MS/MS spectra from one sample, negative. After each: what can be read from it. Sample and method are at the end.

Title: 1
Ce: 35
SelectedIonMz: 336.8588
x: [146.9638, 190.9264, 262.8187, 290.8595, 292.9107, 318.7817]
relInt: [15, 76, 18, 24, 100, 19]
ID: Reads as inorganic or metal-containing ion. (p = 0.80). It comes off at 377 s.

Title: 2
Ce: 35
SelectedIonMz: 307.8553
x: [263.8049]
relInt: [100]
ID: Reads as inorganic or metal-containing ion. (p = 0.65). It comes off at 503 s.

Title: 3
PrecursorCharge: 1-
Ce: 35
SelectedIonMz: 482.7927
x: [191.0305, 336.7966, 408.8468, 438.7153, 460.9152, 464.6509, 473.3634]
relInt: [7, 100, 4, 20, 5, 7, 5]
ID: Reads as inorganic or metal-containing ion. (p = 0.65). It comes off at 303 s.

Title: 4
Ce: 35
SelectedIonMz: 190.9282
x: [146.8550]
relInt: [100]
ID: Reads as inorganic or metal-containing ion. A better scan would help confirm this. (p = 0.78). It comes off at 364 s.

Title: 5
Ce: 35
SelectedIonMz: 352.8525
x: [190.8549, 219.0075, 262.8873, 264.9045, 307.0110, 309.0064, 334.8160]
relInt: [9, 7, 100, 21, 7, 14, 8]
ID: Reads as inorganic or metal-containing ion. (p = 0.65). It comes off at 315 s.

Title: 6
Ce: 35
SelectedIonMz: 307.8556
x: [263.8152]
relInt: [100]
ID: Reads as inorganic or metal-containing ion. (p = 0.65). It comes off at 315 s.

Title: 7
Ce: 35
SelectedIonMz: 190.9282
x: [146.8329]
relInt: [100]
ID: Reads as inorganic or metal-containing ion. A better scan would help confirm this. (p = 0.78). It comes off at 361 s.

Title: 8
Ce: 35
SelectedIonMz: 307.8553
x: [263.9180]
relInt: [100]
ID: Reads as inorganic or metal-containing ion. (p = 0.65). It comes off at 450 s.

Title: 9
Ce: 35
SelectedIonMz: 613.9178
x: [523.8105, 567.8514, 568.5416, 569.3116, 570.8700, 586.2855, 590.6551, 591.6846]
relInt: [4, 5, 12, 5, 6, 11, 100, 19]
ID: Reads as inorganic or metal-containing ion. (p = 0.65) The spectrum may be mixed. It comes off at 493 s.

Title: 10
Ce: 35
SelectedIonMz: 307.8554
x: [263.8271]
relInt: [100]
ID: Reads as inorganic or metal-containing ion. (p = 0.65). It comes off at 364 s.

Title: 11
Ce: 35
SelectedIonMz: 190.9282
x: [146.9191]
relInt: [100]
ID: Reads as inorganic or metal-containing ion. A better scan would help confirm this. (p = 0.78) The spectrum may be mixed. It comes off at 359 s.

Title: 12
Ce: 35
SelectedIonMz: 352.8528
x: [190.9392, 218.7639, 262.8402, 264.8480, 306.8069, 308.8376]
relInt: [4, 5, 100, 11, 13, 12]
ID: Reads as inorganic or metal-containing ion. (p = 0.65). It comes off at 367 s.

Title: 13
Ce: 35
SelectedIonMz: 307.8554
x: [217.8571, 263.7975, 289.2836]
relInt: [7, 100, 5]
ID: Reads as inorganic or metal-containing ion. (p = 0.65). It comes off at 418 s.

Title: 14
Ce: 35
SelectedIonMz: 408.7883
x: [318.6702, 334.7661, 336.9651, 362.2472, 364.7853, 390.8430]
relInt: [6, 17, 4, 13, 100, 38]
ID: Reads as inorganic or metal-containing ion. (p = 0.65) The spectrum may be mixed. It comes off at 308 s.

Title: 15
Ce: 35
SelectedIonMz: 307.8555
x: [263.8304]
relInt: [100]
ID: Reads as inorganic or metal-containing ion. A better scan would help confirm this. (p = 0.78). It comes off at 342 s.

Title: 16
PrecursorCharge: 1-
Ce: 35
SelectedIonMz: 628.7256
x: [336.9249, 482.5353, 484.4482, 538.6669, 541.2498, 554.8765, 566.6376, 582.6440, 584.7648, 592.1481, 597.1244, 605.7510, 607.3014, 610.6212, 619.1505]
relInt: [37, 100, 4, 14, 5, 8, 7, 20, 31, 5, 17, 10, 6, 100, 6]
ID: Reads as inorganic or metal-containing ion. (p = 0.65). It comes off at 304 s.

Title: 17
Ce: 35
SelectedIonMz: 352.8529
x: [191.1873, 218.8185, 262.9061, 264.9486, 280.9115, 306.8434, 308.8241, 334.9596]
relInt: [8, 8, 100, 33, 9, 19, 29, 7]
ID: Reads as inorganic or metal-containing ion. (p = 0.65). It comes off at 405 s.

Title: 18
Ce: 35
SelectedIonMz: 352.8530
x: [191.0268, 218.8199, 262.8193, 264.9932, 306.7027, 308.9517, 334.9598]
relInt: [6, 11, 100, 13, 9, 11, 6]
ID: Reads as inorganic or metal-containing ion. (p = 0.65). It comes off at 339 s.

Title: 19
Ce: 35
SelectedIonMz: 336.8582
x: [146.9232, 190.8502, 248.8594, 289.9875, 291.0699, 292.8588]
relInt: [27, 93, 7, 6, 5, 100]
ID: Reads as inorganic or metal-containing ion. (p = 0.65). It comes off at 340 s.

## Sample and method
MS platform: LTQ-FT (Thermo Fisher Scientific)
Run details: blank injection
Study: LC-MS analysis of parsley
Accession: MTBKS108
